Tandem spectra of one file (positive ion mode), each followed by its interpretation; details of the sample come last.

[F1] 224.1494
strong (>30%): 131.0695 [C6H11O3+ (loss of C3H11NO2)] 161.1173 [C8H17O3+ (loss of CH5NO2)] 207.1227 [C9H19O5+ (loss of NH3)]
medium (5-30%): 85.0752 97.0644 [C6H9O+] 117.0894 121.0657 [C8H9O+] 123.0796 [C8H11O+] 135.0823 151.1220 179.1212 186.1232 189.1161 195.0941 197.0821 207.1622 208.1252 224.1458
Annotation: Best ion formula, uncertain: C9H22NO5+. This ion alone may not settle the call. tR 137 s.

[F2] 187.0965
strong (>30%): 123.0789 151.0752 [C9H11O2+ (loss of 2 H2O)] 169.0867 [C9H13O3+ (loss of H2O)] 187.0967 [C9H15O4+ (precursor)]
medium (5-30%): 95.0848 [C7H11+ (loss of C2H4O4)] 125.0983 141.0903 [C8H13O2+ (loss of CH2O2)] 153.0989 157.1601 166.0769 170.0893 171.0997 177.0484 180.0765
weak (<5%): 109.0679 135.1069 147.0839 159.0828
Annotation: Likely formula C9H14O4 ([M+H]+, ion C9H15O4+). This scan alone may not settle the call. tR 144 s.

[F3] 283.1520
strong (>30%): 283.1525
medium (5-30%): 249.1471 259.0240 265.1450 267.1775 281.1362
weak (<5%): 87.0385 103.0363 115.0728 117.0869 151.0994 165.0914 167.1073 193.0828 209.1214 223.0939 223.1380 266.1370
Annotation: Best ion formula, uncertain: C15H23O5+. This scan alone may not settle the call. tR 148 s.

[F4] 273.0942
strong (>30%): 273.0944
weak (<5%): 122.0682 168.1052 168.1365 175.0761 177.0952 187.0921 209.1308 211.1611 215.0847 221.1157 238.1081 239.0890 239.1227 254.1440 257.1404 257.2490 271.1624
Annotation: Best ion formula, uncertain: C10H18NaO7+. This ion alone may not settle the call. tR 127 s.

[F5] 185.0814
strong (>30%): 185.0809 [C9H13O4+ (precursor)]
medium (5-30%): 125.0587 [C7H9O2+ (loss of C2H4O2)] 139.0381 [C7H7O3+ (loss of C2H6O)] 153.0548 [C8H9O3+ (loss of CH4O)] 154.0612 [C8H10O3+•]
weak (<5%): 85.0617 123.0824 124.0486 125.0932 128.0810 138.0674 155.0274 156.0735 167.0686 167.1023 169.0499 [C8H9O4+ (loss of CH4)] 169.0855 170.0919
Annotation: Likely formula C9H12O4 ([M+H]+, ion C9H13O4+). tR 140 s.

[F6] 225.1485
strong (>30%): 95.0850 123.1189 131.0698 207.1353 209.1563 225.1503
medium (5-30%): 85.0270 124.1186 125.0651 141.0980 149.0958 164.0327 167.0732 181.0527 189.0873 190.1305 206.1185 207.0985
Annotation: The ion is C13H21O3+. tR 146 s.

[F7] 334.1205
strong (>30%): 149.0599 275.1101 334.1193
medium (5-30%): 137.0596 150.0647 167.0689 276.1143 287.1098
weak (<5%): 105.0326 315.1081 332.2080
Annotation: Ranked ion formulas (unconfirmed): C16H20N3O3S+, score 0.28. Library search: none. tR 132 s.

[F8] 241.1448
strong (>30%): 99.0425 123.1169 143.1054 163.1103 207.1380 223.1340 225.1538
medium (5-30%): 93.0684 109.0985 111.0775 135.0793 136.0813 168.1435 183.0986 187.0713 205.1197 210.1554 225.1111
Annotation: Neutral losses: H2O to 223.1340. Small ions: 123.1169 C9H15+. Formula: undetermined. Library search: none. tR 147 s.

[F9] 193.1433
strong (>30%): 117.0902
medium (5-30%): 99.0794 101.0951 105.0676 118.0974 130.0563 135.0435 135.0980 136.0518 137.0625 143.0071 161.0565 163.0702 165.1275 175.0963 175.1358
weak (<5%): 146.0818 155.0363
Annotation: Small ions: 118.0974 C4H12N3O+. Ranked ion formulas (unconfirmed): C9H21O4+, score 0.32. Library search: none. tR 136 s.

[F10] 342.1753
strong (>30%): 99.0434 [C5H7O2+] 163.0760 [C10H11O2+] 279.1452 [C12H23O7+ (loss of CH5NO2)] 325.1463
medium (5-30%): 100.0464 103.0386 [C4H7O3+] 103.0750 [C5H11O2+] 105.0324 [C7H5O+] 117.0528 133.0887 205.1074 [C9H17O5+] 253.1263 [C10H21O7+ (loss of C3H7NO2)] 261.1335 [C12H21O6+ (loss of CH7NO3)] 280.1502 307.1522 323.1821 326.1567 342.1796
Annotation: Best ion formula, uncertain: C13H28NO9+. tR 144 s.

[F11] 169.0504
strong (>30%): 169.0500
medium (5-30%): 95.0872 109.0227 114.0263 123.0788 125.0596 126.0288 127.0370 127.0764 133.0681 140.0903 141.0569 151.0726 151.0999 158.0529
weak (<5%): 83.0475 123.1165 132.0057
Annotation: The ion is C8H9O4+. This scan alone may not settle the call. tR 128 s.

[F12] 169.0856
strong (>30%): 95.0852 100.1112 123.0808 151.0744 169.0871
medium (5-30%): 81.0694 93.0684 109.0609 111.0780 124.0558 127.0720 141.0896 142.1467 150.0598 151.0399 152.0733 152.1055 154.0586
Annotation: Likely formula C9H12O3 ([M+H]+, ion C9H13O3+). tR 148 s.

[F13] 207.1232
strong (>30%): 103.0753 [C5H11O2+] 131.0710 [C6H11O3+ (loss of C3H8O2)]
medium (5-30%): 117.0894 123.1120 150.1000 161.1183 162.1077 171.1006 [C9H15O3+ (loss of 2 H2O)] 172.1022 178.0613 189.1026 191.1485
weak (<5%): 110.0607 131.1202 133.0811 160.1337 179.0813 191.0987
Annotation: Likely formula C9H18O5 ([M+H]+, ion C9H19O5+). tR 141 s.

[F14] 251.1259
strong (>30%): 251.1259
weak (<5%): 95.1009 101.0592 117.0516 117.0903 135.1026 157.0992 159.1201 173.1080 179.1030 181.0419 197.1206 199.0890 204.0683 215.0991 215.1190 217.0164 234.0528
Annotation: Best ion formula, uncertain: C12H20NaO4+. This scan alone may not settle the call. tR 140 s.

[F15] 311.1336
strong (>30%): 103.0387 [C4H7O3+] 265.1282 [C11H21O7+ (loss of CH2O2)]
medium (5-30%): 87.0430 [C4H7O2+] 101.0590 [C5H9O2+] 103.0759 [C5H11O2+] 117.0913 [C6H13O2+] 147.0648 [C6H11O4+] 163.1045 163.1368 178.0887 191.0941 208.1012 217.0462 221.0855 235.0005 291.0718 309.1719 309.2205
Annotation: Best ion formula, uncertain: C12H23O9+. tR 125 s.

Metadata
Acquired on: maXis
Run type: blank
Title: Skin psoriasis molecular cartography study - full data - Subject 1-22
